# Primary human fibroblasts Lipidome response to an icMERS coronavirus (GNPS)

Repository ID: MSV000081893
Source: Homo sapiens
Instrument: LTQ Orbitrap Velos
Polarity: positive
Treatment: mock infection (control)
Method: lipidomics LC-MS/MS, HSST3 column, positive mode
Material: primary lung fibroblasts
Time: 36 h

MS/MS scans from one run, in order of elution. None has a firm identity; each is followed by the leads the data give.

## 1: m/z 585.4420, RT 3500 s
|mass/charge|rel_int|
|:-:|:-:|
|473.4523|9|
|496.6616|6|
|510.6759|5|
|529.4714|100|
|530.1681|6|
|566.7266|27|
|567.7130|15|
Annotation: Tentative composition C32H67KO4P+. Estimated probability 0.60.
Assigned peaks: 529.4714 C32H66O3P+ (HKO lost)
Ranked candidates for C32H67O4P [M+K]+: Dihexadecyl hydrogen phosphate, CCCCCCCCCCCCCCCCOP(=O)(O)OCCCCCCCCCCCCCCCC: 0.36 | something else: 0.64

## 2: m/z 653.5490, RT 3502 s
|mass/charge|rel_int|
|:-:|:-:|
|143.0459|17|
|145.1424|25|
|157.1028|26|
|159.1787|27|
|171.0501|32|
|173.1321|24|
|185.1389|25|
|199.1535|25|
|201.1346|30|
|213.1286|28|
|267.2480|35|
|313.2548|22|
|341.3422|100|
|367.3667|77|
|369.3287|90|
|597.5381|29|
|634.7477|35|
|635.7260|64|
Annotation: Composition C43H73O4+; not identified further. A better scan would help confirm this.

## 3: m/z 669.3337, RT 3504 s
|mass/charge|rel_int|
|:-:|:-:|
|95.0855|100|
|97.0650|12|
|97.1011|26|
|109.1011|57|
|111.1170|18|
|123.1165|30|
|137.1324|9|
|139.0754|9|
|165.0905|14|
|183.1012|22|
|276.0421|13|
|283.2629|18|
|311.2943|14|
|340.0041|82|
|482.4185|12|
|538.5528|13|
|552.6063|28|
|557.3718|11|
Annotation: Small ions: 137.1324 C10H17+, 123.1165 C9H15+, 111.1170 C8H15+, 109.1011 C8H13+, 97.1011 C7H13+, 95.0855 C7H11+. No confident formula. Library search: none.
